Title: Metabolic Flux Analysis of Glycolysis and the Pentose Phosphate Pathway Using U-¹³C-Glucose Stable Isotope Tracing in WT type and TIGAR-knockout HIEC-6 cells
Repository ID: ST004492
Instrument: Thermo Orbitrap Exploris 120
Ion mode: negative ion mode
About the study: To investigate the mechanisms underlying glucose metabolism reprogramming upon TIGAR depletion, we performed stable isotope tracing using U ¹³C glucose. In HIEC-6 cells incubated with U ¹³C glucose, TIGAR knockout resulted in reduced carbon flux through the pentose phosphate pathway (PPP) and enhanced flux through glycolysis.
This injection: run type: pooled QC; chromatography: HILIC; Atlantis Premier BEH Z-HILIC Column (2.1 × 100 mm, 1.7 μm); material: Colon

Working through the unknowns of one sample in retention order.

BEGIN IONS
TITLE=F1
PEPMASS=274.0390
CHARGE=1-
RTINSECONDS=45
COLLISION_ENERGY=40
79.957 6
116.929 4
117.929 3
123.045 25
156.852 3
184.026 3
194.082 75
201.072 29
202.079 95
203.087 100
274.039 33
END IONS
Mass differences fit SO3 to 194.082.

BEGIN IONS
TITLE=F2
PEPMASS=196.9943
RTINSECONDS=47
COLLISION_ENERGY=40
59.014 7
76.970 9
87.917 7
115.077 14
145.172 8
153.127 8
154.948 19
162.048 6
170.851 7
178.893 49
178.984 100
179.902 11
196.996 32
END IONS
Reads as inorganic or metal-containing ion. The spectrum may be mixed.

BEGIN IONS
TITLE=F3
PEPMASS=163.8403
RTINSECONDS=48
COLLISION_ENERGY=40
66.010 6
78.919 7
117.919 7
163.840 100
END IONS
Reads as inorganic or metal-containing ion.

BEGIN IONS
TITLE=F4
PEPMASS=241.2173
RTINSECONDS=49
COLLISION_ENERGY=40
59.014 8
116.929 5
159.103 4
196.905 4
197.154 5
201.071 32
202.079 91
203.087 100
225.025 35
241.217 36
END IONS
Composition C15H29O2-; not identified further. Much of the strong signal is not assigned to this ion. The spectrum may be mixed.

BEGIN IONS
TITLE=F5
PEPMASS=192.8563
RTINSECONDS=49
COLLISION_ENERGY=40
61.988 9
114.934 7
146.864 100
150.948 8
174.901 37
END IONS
Reads as inorganic or metal-containing ion. The spectrum may be mixed.

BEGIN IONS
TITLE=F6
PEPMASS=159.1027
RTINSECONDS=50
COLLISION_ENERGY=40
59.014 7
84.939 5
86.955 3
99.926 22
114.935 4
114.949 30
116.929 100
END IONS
Likely formula C8H16O3 ([M-H]-, ion C8H15O3-). Much of the strong signal is not assigned to this ion. The spectrum may be mixed.

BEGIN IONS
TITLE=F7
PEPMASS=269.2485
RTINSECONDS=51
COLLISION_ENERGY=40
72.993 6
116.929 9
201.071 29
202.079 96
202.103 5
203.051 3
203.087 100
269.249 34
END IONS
Ion formula probably C17H33O2-. Much of the strong signal is not assigned to this ion. The spectrum may be mixed.

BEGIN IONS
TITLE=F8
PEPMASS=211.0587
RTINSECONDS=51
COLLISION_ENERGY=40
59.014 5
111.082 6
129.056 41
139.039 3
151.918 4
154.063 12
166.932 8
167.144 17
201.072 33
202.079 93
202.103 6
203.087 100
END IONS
No annotation. The spectrum may be mixed.
